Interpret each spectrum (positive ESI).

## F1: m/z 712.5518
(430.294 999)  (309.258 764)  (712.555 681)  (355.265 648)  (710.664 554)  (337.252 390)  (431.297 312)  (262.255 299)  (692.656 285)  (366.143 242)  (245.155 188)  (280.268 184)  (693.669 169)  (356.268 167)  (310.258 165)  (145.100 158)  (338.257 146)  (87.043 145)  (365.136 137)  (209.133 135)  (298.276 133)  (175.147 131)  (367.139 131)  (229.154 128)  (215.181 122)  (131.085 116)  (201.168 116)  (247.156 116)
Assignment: By mass alone: 145.100 C11H13+, 131.085 C10H11+, 87.043 C4H7O2+. Elutes at 9.3 min.

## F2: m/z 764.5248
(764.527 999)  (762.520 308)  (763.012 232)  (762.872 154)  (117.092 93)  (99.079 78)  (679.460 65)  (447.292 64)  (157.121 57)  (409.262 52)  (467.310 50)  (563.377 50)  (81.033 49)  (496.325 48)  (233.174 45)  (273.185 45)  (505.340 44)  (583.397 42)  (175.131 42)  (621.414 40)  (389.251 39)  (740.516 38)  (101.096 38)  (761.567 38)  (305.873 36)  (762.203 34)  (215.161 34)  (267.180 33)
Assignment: By mass alone: 101.096 C6H13O+, 81.033 C5H5O+. Elutes at 9.3 min.

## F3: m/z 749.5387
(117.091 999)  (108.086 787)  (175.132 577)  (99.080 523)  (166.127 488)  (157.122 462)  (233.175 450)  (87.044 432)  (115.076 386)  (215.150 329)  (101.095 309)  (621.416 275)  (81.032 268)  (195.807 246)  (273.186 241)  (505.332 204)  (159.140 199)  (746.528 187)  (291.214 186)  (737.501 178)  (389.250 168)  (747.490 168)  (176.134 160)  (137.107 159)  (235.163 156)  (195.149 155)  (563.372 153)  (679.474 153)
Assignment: By mass alone: 157.122 C9H17O2+, 137.107 C8H13N2+, 117.091 C6H13O2+, 87.044 C4H7O2+. Elutes at 9.3 min.

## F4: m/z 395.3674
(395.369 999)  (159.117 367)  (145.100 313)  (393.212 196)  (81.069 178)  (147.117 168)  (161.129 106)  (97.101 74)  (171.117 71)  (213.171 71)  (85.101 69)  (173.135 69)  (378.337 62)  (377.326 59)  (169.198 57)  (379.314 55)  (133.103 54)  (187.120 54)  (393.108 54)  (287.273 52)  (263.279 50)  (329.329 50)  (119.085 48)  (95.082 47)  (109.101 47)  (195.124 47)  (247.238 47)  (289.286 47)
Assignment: Best ion formula, uncertain: C29H47+. Elutes at 9.3 min.

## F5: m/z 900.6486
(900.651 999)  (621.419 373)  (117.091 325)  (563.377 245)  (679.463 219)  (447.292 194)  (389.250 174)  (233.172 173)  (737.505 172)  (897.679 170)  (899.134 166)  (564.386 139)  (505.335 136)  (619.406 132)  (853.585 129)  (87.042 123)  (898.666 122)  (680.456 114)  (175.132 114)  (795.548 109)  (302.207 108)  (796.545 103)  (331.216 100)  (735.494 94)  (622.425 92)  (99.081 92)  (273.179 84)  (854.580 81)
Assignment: By mass alone: 117.091 C6H13O2+, 99.081 C6H11O+. Elutes at 9.3 min.

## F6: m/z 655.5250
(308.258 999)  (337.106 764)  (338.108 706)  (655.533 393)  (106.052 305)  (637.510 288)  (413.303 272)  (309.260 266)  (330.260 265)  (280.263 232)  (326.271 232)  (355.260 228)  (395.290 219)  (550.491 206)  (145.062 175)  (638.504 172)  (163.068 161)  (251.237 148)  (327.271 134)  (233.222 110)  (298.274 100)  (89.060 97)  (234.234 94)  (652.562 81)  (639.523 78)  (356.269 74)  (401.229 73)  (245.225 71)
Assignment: Tentatively CC(C)CCCCCCCCCCCC(=O)OC(CCCCCCCCCCCC(C)C)CC(=O)NCC(=O)NC(CO)C(=O)O or a related isomer (C37H70N2O7, [M+H]+). Elutes at 9.4 min.

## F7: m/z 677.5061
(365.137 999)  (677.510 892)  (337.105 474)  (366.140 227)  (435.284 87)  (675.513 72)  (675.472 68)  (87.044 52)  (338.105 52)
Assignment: Best ion formula, uncertain: C37H70N2NaO7+. Elutes at 9.4 min.

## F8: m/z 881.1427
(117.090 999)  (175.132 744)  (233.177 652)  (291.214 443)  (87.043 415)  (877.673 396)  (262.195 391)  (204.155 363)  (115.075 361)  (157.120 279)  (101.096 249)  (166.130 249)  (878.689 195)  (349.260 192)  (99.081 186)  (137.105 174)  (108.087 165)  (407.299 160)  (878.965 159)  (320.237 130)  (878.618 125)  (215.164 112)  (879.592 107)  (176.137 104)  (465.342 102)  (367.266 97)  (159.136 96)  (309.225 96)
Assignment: By mass alone: 99.081 C6H11O+, 87.043 C4H7O2+. Elutes at 9.4 min.

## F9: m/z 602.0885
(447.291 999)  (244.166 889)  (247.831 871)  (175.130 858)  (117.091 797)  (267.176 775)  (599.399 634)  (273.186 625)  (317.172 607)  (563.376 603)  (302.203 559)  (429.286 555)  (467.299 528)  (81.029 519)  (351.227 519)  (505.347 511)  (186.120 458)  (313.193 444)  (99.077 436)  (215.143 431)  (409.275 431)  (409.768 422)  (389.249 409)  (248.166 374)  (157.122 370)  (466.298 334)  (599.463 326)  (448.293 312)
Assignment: By mass alone: 157.122 C9H17O2+, 117.091 C6H13O2+. Elutes at 9.4 min.

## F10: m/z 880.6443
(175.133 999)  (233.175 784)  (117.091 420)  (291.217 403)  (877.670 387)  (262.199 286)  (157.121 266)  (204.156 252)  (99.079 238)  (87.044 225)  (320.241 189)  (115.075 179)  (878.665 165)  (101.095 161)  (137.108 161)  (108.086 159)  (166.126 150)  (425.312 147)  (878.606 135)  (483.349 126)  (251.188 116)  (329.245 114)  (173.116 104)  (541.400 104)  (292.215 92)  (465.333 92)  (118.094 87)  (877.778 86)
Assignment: By mass alone: 137.108 C8H13N2+, 87.044 C4H7O2+. Elutes at 9.4 min.

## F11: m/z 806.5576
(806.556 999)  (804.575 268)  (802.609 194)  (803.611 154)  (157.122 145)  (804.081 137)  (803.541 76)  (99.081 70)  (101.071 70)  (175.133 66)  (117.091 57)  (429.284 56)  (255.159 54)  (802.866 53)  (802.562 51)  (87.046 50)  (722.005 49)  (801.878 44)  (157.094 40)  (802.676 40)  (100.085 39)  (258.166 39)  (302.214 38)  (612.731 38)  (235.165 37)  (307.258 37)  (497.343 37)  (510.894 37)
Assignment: By mass alone: 157.122 C9H17O2+, 101.071 C4H9N2O+, 99.081 C6H11O+. Elutes at 9.5 min.

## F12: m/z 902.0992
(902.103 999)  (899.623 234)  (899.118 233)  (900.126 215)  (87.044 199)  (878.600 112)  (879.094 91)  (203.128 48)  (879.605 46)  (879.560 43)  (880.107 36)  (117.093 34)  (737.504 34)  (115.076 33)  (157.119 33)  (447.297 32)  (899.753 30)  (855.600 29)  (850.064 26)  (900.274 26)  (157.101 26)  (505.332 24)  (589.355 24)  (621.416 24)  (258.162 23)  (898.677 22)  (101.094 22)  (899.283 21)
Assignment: By mass alone: 157.101 C12H13+, 115.076 C6H11O2+, 87.044 C4H7O2+. Elutes at 9.5 min.

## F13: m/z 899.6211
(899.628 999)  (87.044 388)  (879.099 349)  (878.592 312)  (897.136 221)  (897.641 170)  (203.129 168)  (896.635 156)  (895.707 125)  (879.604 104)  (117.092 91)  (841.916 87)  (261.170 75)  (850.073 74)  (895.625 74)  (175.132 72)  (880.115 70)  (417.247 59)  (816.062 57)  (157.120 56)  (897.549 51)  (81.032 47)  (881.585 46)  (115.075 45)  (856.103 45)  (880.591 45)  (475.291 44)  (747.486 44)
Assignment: By mass alone: 117.092 C6H13O2+, 87.044 C4H7O2+. Elutes at 9.5 min.

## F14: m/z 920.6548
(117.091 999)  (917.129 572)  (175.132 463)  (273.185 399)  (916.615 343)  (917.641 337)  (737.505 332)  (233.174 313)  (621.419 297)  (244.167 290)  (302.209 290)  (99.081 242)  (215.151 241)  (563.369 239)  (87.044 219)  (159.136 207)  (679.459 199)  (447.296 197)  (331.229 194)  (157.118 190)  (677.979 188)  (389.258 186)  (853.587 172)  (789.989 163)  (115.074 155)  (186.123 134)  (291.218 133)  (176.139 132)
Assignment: By mass alone: 117.091 C6H13O2+, 99.081 C6H11O+, 87.044 C4H7O2+. Elutes at 9.5 min.

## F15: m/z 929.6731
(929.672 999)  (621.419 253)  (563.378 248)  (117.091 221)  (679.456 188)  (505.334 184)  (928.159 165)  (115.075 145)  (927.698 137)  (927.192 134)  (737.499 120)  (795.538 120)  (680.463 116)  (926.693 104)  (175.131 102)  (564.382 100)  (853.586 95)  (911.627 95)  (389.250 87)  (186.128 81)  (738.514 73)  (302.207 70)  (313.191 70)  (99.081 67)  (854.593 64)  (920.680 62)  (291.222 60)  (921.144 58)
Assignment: By mass alone: 117.091 C6H13O2+. Elutes at 9.5 min.

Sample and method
Source: Homo sapiens
Acquired on: maXis
Study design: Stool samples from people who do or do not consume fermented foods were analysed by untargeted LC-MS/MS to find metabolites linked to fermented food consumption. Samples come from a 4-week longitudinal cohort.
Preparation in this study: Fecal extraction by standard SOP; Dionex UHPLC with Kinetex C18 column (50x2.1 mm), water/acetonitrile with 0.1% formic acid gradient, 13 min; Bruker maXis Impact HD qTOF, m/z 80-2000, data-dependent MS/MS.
Material: feces
Study: Danone fermentation study
Tags: fecal, fermentation, fermented foods
